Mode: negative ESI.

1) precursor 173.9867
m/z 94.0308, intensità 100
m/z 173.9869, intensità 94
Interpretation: Mass differences fit SO3 to 94.0308. C5H4NO4S-; most likely C5H5NO4S as [M-H]-. No structure assigned.

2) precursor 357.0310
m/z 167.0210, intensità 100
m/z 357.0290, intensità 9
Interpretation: Ion formula probably C10H6N8NaO6-. This ion alone may not settle the call. Confidence 0.90.

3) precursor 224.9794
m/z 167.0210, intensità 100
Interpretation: Ion formula probably C5H3ClN4NaO3-. This ion alone may not settle the call. Confidence 0.82.

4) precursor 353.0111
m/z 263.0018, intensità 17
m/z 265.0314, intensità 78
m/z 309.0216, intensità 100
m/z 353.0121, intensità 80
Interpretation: Mass differences fit CO2 to 309.0216. Tentative formulas, best first: C10H13N2O8S2- (score 0.49, explains 83%).

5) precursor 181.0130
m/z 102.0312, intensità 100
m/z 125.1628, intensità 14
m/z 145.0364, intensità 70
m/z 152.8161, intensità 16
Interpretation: Mass differences fit HCl to 145.0364. Ion formula probably C3H6ClN4O3-. Confidence 0.83.

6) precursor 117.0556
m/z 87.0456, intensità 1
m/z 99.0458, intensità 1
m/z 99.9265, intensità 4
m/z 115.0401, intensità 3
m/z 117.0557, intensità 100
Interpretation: Mass differences fit H2O to 99.0458, CH2O to 87.0456. C5H9O3-; most likely C5H10O3 as [M-H]-. No structure assigned.

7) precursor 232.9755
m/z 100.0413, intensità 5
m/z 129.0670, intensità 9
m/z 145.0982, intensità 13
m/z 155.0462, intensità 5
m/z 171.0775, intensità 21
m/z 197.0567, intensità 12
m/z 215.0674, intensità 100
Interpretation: Unassigned.

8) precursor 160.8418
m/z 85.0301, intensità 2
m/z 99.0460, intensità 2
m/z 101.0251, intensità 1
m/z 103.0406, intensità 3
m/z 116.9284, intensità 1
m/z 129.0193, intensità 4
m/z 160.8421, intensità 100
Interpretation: Unassigned.

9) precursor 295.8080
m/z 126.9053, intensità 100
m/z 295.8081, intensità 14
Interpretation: Likely inorganic or metal-containing ion. Confidence 0.65.

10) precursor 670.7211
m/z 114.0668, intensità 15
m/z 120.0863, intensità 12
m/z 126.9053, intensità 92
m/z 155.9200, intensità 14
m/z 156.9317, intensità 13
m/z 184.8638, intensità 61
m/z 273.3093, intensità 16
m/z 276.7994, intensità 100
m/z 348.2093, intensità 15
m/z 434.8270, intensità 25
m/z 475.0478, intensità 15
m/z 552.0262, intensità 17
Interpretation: Likely inorganic or metal-containing ion. Confidence 0.65.

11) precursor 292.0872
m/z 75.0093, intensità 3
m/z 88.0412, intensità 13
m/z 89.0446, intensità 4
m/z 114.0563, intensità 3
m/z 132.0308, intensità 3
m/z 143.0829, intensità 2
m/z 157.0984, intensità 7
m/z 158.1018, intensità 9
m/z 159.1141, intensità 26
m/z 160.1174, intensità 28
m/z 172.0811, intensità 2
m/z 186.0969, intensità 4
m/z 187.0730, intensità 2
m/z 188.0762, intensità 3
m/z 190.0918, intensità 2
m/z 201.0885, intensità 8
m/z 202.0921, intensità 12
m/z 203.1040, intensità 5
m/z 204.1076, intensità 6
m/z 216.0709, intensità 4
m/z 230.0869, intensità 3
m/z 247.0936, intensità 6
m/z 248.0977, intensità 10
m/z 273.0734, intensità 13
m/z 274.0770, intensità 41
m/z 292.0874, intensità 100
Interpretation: Mass differences fit H2O to 274.0770, CO2 to 248.0977. Ion formula probably C10H15N2O8-. What was isolated is the M+1 isotope of that ion.

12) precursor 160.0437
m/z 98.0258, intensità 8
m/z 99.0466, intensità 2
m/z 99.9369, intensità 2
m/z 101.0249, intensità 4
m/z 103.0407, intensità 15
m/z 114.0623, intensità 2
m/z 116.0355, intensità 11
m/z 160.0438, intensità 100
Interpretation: Unassigned.

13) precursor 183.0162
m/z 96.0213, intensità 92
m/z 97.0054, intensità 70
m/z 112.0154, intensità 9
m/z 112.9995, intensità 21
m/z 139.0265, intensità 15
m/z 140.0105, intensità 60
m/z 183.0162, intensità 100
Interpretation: Mass differences fit HNCO to 140.0105, CO2 to 139.0265. Ion formula probably C5H3N4O4-. This ion alone may not settle the call.

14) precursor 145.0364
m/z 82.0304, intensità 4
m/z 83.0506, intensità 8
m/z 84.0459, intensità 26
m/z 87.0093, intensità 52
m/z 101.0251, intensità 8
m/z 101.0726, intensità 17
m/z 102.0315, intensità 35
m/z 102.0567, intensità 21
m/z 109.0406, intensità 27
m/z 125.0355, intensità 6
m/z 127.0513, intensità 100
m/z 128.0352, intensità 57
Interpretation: Mass differences fit HNCO to 102.0315.

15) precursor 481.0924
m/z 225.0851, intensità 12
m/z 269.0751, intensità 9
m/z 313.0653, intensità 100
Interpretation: Tentative formulas, best first: C20H21N2O10S- (score 0.59, explains 67%). The first would be C20H22N2O10S as [M-H]-.

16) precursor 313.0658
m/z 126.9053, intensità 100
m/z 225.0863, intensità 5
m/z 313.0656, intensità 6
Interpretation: Ion formula probably C10H14N2NaO8-. This ion alone may not settle the call. Some main peaks are unassigned, so the spectrum may be mixed.

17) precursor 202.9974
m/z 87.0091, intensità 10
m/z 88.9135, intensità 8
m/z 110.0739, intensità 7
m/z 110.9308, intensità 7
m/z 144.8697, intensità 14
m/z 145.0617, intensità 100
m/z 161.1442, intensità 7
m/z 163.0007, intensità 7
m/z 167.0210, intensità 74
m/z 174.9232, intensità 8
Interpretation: Mass differences fit HCl to 167.0210. Ion formula probably C5H4ClN4O3-. Some main peaks are unassigned, so the spectrum may be mixed.

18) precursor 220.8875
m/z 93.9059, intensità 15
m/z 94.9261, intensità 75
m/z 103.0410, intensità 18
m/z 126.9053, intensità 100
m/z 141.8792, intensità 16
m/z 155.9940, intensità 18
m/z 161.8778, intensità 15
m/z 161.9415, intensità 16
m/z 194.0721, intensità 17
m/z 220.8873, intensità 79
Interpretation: Likely inorganic or metal-containing ion. Confidence 0.65.

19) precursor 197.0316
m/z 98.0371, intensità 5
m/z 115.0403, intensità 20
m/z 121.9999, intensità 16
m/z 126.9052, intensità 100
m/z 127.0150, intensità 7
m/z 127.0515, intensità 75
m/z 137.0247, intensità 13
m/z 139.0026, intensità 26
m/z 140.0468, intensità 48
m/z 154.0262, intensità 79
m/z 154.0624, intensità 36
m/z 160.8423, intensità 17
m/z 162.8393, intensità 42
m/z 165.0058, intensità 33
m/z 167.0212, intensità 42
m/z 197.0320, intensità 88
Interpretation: Mass differences fit CH2O to 167.0212, CH4O to 165.0058, HNCO to 154.0262, C2H5NO2 to 121.9999. Ion formula C6H5N4O4-; adduct and structure open. This ion alone may not settle the call.
